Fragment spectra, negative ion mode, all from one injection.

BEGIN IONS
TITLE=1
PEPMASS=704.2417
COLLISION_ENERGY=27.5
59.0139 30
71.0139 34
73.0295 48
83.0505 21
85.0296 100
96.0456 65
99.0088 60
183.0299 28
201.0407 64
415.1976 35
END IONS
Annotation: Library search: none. Tentative formulas, best first: C30H42NO18- (100% of fragment height). If C30H42NO18-: assigned ions: 415.1976 C20H31O9-, 201.0407 C8H9O6-, 183.0299 C8H7O5-, 99.0088 C4H3O3-, 96.0456 C5H6NO-, 85.0296 C4H5O2-, 83.0505 C5H7O-, 73.0295 C3H5O2-, 71.0139 C3H3O2-, 59.0139 C2H3O2-.

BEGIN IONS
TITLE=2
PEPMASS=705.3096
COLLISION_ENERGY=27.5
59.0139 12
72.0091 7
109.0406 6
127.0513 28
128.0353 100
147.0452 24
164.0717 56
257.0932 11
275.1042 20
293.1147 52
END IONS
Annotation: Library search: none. Tentative formulas, best first: C31H49N2O16- (100% of fragment height). Fragments with one fitting formula: 128.0353 C5H6NO3-, 127.0513 C5H7N2O2-, 109.0406 C5H5N2O-, 72.0091 C2H2NO2-, 59.0139 C2H3O2-.

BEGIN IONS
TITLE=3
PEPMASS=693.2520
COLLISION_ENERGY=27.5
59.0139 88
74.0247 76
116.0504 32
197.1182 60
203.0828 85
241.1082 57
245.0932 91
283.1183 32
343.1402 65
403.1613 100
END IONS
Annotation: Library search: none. Tentative formulas, best first: C32H41N2O15- (93% of fragment height). Fragments with one fitting formula: 116.0504 C8H6N-, 74.0247 C2H4NO2-, 59.0139 C2H3O2-.

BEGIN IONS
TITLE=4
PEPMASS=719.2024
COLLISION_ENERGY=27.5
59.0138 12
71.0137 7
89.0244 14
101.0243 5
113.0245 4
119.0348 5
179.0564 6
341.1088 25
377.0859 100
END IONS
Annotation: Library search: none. Tentative formulas, best first: C30H39O20- (97% of fragment height). If right, neutral C30H40O20, [M-H]-. If C30H39O20-: fragments: 377.0859 C18H17O9-, 341.1088 C12H21O11-, 179.0564 C6H11O6-, 119.0348 C4H7O4-, 101.0243 C4H5O3-, 89.0244 C3H5O3-, 71.0137 C3H3O2-, 59.0138 C2H3O2-.

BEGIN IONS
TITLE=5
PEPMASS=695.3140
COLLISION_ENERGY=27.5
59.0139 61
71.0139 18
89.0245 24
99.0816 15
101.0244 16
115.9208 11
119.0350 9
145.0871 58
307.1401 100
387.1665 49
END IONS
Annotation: Ion formula probably C31H51O17-. Confidence 0.65.
Annotated peaks: 387.1665 C18H27O9-; 307.1401 C13H23O8-; 145.0871 C7H13O3-; 119.0350 C4H7O4-; 101.0244 C4H5O3-; 99.0816 C6H11O-; 89.0245 C3H5O3-; 71.0139 C3H3O2-; 59.0139 C2H3O2-

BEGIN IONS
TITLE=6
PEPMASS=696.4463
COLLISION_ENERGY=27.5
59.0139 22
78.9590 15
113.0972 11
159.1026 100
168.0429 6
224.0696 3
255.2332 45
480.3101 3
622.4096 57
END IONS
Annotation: A weak lead: PC 24:0;O, C32H64NO9P, [M+CH3COO]-. Confidence 0.90.
Annotated peaks: 622.4096 C31H61NO9P-; 255.2332 C16H31O2-; 168.0429 C4H11NO4P-; 159.1026 C8H15O3-; 113.0972 C7H13O-; 78.9590 O3P-; 59.0139 C2H3O2-

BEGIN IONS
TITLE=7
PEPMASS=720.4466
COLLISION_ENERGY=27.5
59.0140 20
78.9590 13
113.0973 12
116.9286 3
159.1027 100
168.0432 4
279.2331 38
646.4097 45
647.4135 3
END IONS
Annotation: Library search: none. Tentative formulas, best first: C36H67NO11P- (89% of fragment height). If right, neutral C36H68NO11P, [M-H]-. If C36H67NO11P-: main product ions: 646.4097 C33H61NO9P-, 279.2331 C18H31O2-, 168.0432 C4H11NO4P-, 159.1027 C8H15O3-, 113.0973 C7H13O-, 78.9590 O3P-, 59.0140 C2H3O2-.

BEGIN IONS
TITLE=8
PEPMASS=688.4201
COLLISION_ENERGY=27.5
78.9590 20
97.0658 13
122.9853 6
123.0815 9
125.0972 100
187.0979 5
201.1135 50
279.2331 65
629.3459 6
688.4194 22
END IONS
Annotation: Ion formula probably C35H63NO10P-.
Annotated peaks: 688.4194 C35H63NO10P- precursor; 629.3459 C32H54O10P-; 279.2331 C18H31O2-; 201.1135 C10H17O4-; 187.0979 C9H15O4-; 125.0972 C8H13O-; 123.0815 C8H11O-; 122.9853 C2H4O4P-; 97.0658 C6H9O-; 78.9590 O3P-

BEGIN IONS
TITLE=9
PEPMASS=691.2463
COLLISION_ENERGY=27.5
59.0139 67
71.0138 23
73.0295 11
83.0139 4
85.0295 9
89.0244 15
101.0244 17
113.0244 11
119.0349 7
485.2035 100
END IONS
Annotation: Ion formula probably C30H43O18-. Confidence 0.89.
Annotated peaks: 485.2035 C23H33O11-; 119.0349 C4H7O4-; 113.0244 C5H5O3-; 101.0244 C4H5O3-; 89.0244 C3H5O3-; 85.0295 C4H5O2-; 83.0139 C4H3O2-; 73.0295 C3H5O2-; 71.0138 C3H3O2-; 59.0139 C2H3O2-

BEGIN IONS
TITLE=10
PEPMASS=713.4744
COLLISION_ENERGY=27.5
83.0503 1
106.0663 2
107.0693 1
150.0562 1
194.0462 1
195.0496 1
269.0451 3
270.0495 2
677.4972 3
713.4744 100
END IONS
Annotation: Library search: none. No formula scored well. Losses from the precursor: HCl to 677.4972. Fragments with one fitting formula: 106.0663 C7H8N-, 83.0503 C5H7O-.

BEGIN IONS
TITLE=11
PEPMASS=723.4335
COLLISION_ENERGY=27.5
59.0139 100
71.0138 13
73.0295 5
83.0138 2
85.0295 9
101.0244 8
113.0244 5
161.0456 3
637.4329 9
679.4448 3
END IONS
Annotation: Ion C39H63O12-, likely [M-H]- of C39H64O12; structure open. Confidence 0.74.
Annotated peaks: 637.4329 C36H61O9-; 113.0244 C5H5O3-; 101.0244 C4H5O3-; 85.0295 C4H5O2-; 73.0295 C3H5O2-; 71.0138 C3H3O2-; 59.0139 C2H3O2-

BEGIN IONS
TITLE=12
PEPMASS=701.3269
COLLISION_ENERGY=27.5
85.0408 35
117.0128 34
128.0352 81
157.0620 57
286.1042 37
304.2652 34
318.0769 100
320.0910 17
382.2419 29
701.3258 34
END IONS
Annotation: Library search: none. No formula scored well. Fragments with one fitting formula: 157.0620 C6H9N2O3-, 128.0352 C5H6NO3-, 85.0408 C3H5N2O-.

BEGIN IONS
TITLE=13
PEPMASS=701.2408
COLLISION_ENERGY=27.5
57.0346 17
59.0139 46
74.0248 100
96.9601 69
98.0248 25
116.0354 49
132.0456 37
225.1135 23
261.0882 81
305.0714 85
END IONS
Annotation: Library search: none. Tentative formulas, best first: C22H45N4O19S- (100% of fragment height). Fragments with one fitting formula: 116.0354 C4H6NO3-, 98.0248 C4H4NO2-, 74.0248 C2H4NO2-, 59.0139 C2H3O2-, 57.0346 C3H5O-.

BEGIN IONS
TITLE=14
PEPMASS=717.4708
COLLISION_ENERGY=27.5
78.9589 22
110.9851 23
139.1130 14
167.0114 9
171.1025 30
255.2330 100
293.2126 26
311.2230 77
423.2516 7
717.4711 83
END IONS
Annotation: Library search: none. Tentative formulas, best first: C38H70O10P- (98% of fragment height). If right, neutral C38H71O10P, [M-H]-. If C38H70O10P-: fragment formulas: 423.2516 C20H40O7P-, 311.2230 C18H31O4-, 293.2126 C18H29O3-, 255.2330 C16H31O2-, 171.1025 C9H15O3-, 167.0114 C4H8O5P-, 139.1130 C9H15O-, 110.9851 CH4O4P-, 78.9589 O3P-.

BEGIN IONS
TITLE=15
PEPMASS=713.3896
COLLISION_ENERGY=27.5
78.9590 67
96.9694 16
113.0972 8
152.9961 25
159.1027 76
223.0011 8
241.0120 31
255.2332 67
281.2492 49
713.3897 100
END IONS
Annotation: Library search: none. Tentative formulas, best first: C33H62O14P- (98% of fragment height). If right, neutral C33H63O14P, [M-H]-. If C33H62O14P-: peaks explained: 281.2492 C18H33O2-, 255.2332 C16H31O2-, 241.0120 C6H10O8P-, 223.0011 C6H8O7P-, 159.1027 C8H15O3-, 152.9961 C3H6O5P-, 113.0972 C7H13O-, 96.9694 H2O4P-, 78.9590 O3P-.

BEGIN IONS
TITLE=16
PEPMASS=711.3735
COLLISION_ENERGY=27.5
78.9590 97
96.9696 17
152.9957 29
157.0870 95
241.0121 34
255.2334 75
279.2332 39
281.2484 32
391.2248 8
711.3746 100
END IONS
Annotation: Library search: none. Tentative formulas, best first: C33H60O14P- (91% of fragment height). If right, neutral C33H61O14P, [M-H]-. If C33H60O14P-: fragments: 391.2248 C19H36O6P-, 281.2484 C18H33O2-, 279.2332 C18H31O2-, 255.2334 C16H31O2-, 241.0121 C6H10O8P-, 157.0870 C8H13O3-, 152.9957 C3H6O5P-, 96.9696 H2O4P-, 78.9590 O3P-.

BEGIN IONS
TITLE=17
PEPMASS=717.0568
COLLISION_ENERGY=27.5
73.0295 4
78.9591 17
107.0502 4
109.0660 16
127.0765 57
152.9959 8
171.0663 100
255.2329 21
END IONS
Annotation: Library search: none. No formula scored well. Fragments with one fitting formula: 171.0663 C8H11O4-, 127.0765 C7H11O2-, 109.0660 C7H9O-.

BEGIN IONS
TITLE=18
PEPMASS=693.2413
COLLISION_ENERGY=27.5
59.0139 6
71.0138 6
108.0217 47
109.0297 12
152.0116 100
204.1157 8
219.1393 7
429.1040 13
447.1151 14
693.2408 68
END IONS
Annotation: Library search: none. Tentative formulas, best first: C33H41O16- (97% of fragment height). If right, neutral C33H42O16, [M-H]-. If C33H41O16-: fragments: 447.1151 C18H23O13-, 429.1040 C18H21O12-, 219.1393 C14H19O2-, 109.0297 C6H5O2-, 71.0138 C3H3O2-, 59.0139 C2H3O2-.

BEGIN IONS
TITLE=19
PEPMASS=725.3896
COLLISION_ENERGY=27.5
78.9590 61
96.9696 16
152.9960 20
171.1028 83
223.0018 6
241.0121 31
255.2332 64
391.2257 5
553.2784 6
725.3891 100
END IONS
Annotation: A weak lead: PI 25:1;O, C34H63O14P, [M-H]-. Confidence 0.55.
Annotated peaks: 725.3891 C34H62O14P- precursor; 553.2784 C25H46O11P-; 255.2332 C16H31O2-; 241.0121 C6H10O8P-; 223.0018 C6H8O7P-; 171.1028 C9H15O3-; 152.9960 C3H6O5P-; 96.9696 H2O4P-; 78.9590 O3P-

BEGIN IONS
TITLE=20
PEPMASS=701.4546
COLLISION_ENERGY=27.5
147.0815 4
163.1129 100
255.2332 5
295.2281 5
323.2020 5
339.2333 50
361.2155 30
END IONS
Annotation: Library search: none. Tentative formulas, best first: C43H61N2O6- (94% of fragment height). Fragments with one fitting formula: 163.1129 C11H15O-.

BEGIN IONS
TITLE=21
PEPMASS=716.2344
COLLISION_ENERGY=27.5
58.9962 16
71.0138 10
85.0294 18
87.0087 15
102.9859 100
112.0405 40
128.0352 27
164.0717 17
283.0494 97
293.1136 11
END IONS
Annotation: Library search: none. No formula scored well. Fragments with one fitting formula: 128.0352 C5H6NO3-, 112.0405 C5H6NO2-, 87.0087 C3H3O3-, 85.0294 C4H5O2-, 71.0138 C3H3O2-.

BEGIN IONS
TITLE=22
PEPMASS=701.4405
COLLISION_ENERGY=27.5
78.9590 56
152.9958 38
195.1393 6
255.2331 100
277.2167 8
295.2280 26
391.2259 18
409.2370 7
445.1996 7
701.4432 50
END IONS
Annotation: Ion C37H66O10P-, likely [M-H]- of C37H67O10P; structure open. Likely class: Glycerophospholipids. Confidence 0.80.
Annotated peaks: 701.4432 C37H66O10P- precursor; 445.1996 C21H34O8P-; 409.2370 C19H38O7P-; 391.2259 C19H36O6P-; 295.2280 C18H31O3-; 277.2167 C18H29O2-; 255.2331 C16H31O2-; 195.1393 C12H19O2-; 152.9958 C3H6O5P-; 78.9590 O3P-

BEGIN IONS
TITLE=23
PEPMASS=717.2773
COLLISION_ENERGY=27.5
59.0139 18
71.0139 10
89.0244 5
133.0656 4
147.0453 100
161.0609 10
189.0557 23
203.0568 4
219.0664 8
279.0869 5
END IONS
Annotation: Ion formula probably C36H45O15-. Confidence 0.73.
Annotated peaks: 279.0869 C14H15O6-; 219.0664 C12H11O4-; 189.0557 C11H9O3-; 161.0609 C10H9O2-; 147.0453 C9H7O2-; 133.0656 C9H9O-; 89.0244 C3H5O3-; 71.0139 C3H3O2-; 59.0139 C2H3O2-

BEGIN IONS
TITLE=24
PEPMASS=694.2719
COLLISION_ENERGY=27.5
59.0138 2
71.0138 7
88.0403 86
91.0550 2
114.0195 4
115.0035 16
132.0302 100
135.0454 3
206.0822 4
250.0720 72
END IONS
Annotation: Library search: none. Tentative formulas, best first: C33H44NO15- (97% of fragment height). If right, neutral C33H45NO15, [M-H]-. If C33H44NO15-: main product ions: 250.0720 C12H12NO5-, 132.0302 C4H6NO4-, 115.0035 C4H3O4-, 114.0195 C4H4NO3-, 88.0403 C3H6NO2-, 71.0138 C3H3O2-.

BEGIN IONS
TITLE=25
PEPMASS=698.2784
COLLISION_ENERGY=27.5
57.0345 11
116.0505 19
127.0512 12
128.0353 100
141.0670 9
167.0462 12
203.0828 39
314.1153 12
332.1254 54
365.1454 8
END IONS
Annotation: Ion formula probably C32H40N7O11-. Confidence 0.68.
Annotated peaks: 203.0828 C11H11N2O2-; 167.0462 C7H7N2O3-; 141.0670 C6H9N2O2-; 128.0353 C5H6NO3-; 127.0512 C5H7N2O2-; 116.0505 C8H6N-; 57.0345 C3H5O-

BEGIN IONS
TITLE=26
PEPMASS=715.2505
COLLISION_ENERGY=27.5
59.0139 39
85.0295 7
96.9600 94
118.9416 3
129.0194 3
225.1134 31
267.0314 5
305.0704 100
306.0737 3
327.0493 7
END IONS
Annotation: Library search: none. Tentative formulas, best first: C39H43N2O7S2- (97% of fragment height). Fragments with one fitting formula: 85.0295 C4H5O2-, 59.0139 C2H3O2-.

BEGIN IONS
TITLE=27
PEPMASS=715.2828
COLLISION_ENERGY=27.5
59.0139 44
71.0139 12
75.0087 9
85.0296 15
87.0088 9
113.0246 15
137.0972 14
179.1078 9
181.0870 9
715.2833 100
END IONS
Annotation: Ion formula probably C33H47O17-. Confidence 0.87.
Annotated peaks: 715.2833 C33H47O17- precursor; 181.0870 C10H13O3-; 179.1078 C11H15O2-; 137.0972 C9H13O-; 113.0246 C5H5O3-; 87.0088 C3H3O3-; 85.0296 C4H5O2-; 75.0087 C2H3O3-; 71.0139 C3H3O2-; 59.0139 C2H3O2-

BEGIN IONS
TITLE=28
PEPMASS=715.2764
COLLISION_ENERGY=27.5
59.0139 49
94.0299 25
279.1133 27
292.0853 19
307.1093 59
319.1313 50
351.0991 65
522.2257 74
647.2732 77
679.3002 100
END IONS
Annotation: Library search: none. No formula scored well. Losses from the precursor: HCl to 679.3002. Fragments with one fitting formula: 94.0299 C5H4NO-, 59.0139 C2H3O2-.

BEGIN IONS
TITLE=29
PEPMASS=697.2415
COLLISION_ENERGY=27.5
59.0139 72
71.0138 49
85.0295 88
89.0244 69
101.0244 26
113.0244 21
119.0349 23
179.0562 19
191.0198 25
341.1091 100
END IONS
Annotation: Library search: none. No formula scored well. Fragments with one fitting formula: 119.0349 C4H7O4-, 113.0244 C5H5O3-, 101.0244 C4H5O3-, 89.0244 C3H5O3-, 85.0295 C4H5O2-, 71.0138 C3H3O2-, 59.0139 C2H3O2-.

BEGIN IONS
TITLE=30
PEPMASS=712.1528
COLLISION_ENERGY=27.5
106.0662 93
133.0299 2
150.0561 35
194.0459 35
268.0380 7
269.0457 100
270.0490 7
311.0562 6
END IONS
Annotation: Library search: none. Tentative formulas, best first: C33H30NO17- (92% of fragment height). If right, neutral C33H31NO17, [M-H]-. If C33H30NO17-: peaks explained: 311.0562 C17H11O6-, 269.0457 C15H9O5-, 194.0459 C9H8NO4-, 150.0561 C8H8NO2-, 106.0662 C7H8N-.

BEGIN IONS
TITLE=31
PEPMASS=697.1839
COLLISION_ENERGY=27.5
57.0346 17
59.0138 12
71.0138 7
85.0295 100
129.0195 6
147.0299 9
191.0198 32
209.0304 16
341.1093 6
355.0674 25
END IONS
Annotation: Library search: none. Tentative formulas, best first: C27H37O21- (100% of fragment height); C38H34O11P- (100% of fragment height); C28H33N4O17- (100% of fragment height). If C27H37O21-: fragments: 355.0674 C15H15O10-, 341.1093 C12H21O11-, 209.0304 C6H9O8-, 191.0198 C6H7O7-, 147.0299 C5H7O5-, 129.0195 C5H5O4-, 85.0295 C4H5O2-, 71.0138 C3H3O2-, 59.0138 C2H3O2-, 57.0346 C3H5O-.

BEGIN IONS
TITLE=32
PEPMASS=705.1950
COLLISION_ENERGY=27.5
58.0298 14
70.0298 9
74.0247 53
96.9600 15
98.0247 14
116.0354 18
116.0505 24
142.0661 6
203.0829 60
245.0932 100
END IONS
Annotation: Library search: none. No formula scored well. Fragments with one fitting formula: 142.0661 C10H8N-, 116.0505 C8H6N-, 116.0354 C4H6NO3-, 98.0247 C4H4NO2-, 74.0247 C2H4NO2-, 70.0298 C3H4NO-, 58.0298 C2H4NO-.

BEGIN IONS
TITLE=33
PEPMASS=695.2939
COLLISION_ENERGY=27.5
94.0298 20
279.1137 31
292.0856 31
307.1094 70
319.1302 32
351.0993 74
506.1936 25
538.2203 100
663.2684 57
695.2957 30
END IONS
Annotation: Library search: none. Tentative formulas, best first: C35H43N4O11- (96% of fragment height). Losses from the precursor: CH4O to 663.2684. Fragments with one fitting formula: 94.0298 C5H4NO-.

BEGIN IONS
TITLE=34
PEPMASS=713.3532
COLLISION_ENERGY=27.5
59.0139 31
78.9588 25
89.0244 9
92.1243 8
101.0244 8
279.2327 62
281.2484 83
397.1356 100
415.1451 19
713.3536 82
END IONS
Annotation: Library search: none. No formula scored well. Fragments with one fitting formula: 101.0244 C4H5O3-, 89.0244 C3H5O3-, 59.0139 C2H3O2-.

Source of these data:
Source given for the study: Glycine max
Instrument: Q Exactive
Data set: Reference metabolome of Glycine max, several tissues, redundant spectra removed
